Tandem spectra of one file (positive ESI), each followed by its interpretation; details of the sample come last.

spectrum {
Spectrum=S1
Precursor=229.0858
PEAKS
105.0304 (11.9)
105.9312 (1.4)
106.0421 (1.9)
119.0804 (1.4)
127.1084 (1.0)
131.9911 (1.0)
149.0591 (1.1) "C9H9O2+ (C5H4O lost)"
151.0383 (28.7) "C8H7O3+ (C6H6 lost)"
151.0737 (1.2)
152.1043 (1.0)
165.0888 (1.3)
168.1016 (1.9)
173.1372 (1.3)
181.9983 (1.7)
187.1449 (1.5)
192.1774 (1.0)
193.1888 (1.0)
204.9626 (0.9)
206.1272 (1.6)
211.2067 (1.1)
216.0621 (1.5)
229.0854 (100.0) "precursor"
}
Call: Tentatively oxybenzone, COc1ccc(C(=O)c2ccccc2)c(O)c1 (C14H12O3, [M+H]+). Estimated probability 0.62. Observed at 4.2 min.
Structure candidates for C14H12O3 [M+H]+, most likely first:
oxybenzone, COc1ccc(C(=O)c2ccccc2)c(O)c1, p=0.62
something else, p=0.38

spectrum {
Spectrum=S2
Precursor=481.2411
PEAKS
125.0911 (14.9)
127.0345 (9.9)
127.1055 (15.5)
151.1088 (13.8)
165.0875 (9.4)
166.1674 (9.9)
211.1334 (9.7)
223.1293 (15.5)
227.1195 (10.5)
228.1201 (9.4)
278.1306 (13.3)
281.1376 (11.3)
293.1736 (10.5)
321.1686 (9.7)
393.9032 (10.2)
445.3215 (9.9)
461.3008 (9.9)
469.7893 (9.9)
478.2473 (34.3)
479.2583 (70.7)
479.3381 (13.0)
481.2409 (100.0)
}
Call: Tentative composition C25H37O9+. Another ion of the same compound would help confirm this. Some main peaks are unassigned, so the spectrum may be mixed. Observed at 3.7 min.

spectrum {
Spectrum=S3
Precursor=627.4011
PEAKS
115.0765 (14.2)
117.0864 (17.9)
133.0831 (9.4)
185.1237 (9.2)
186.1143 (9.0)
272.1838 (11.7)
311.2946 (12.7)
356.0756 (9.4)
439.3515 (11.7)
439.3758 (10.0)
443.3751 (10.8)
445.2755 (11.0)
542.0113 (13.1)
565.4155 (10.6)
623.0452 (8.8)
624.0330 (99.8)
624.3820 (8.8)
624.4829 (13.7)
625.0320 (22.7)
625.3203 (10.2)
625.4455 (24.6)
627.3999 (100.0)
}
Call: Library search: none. No formula scored well. Small ions: 115.0765 C6H11O2+. Observed at 5.6 min.

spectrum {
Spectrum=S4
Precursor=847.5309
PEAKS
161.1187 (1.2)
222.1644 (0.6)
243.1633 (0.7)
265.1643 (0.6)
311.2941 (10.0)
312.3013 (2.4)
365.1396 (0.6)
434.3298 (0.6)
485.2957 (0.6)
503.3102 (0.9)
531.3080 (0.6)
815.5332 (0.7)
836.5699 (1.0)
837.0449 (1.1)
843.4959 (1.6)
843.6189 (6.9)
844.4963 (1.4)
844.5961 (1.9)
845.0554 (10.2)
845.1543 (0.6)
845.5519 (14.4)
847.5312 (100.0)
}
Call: Tentative composition C45H81KN2O8P+. Another ion of the same compound would help confirm this. Observed at 5.5 min.

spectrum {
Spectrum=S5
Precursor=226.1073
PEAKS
113.9594 (1.8)
126.0530 (22.8) "C6H8NO2+"
127.0582 (1.9)
128.9486 (1.7)
136.1098 (1.9) "C9H14N+ (C2H2O4 lost)"
139.0644 (3.4)
141.1261 (1.7)
148.1056 (2.2)
150.0056 (2.5)
159.9644 (1.6)
167.0679 (3.0) "C9H11O3+ (C2H5NO lost)"
173.0802 (2.4) "C8H13O4+ (C3H3N lost)"
181.0329 (1.8)
185.9276 (1.7)
191.1080 (2.1)
204.9582 (3.4)
207.0947 (5.6)
209.0969 (1.7)
209.1691 (2.0)
215.0581 (2.0)
226.1057 (100.0) "precursor"
}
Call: Tentative composition C11H16NO4+. This scan alone may not settle the call. Estimated probability 0.87. Observed at 2.1 min.

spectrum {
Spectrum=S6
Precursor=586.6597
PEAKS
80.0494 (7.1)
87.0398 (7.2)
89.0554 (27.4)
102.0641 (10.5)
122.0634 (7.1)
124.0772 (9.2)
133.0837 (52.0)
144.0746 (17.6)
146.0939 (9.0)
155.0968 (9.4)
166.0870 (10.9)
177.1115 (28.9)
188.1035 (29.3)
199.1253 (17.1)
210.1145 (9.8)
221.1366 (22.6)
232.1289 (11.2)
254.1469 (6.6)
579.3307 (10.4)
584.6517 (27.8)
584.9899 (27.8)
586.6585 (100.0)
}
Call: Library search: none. No formula scored well. Small ions: 144.0746 C5H10N3O2+, 102.0641 C3H8N3O+, 80.0494 C5H6N+. Observed at 3.2 min.

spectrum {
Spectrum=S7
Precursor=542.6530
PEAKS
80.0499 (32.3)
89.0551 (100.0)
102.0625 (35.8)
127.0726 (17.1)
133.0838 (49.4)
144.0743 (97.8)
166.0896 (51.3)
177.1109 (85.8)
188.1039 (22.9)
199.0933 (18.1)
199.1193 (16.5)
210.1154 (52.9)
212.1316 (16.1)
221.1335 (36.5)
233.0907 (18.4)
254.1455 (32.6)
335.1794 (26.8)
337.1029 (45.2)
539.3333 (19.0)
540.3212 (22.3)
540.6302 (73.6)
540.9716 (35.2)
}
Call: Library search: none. No formula scored well. Small ions: 80.0499 C5H6N+. Observed at 3.1 min.

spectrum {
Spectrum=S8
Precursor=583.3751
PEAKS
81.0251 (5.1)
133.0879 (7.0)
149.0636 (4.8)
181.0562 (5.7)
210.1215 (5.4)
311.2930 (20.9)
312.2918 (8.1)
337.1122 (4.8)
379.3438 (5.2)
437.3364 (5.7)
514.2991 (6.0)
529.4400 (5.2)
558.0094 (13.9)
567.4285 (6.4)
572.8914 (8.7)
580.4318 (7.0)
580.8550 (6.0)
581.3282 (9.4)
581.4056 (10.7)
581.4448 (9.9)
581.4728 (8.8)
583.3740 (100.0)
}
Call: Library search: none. No formula scored well. Observed at 5.6 min.

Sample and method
Source: Homo sapiens
Acquired on: maXis
Material: skin
Clinical group: healthy
Data set: DrugMetabolism
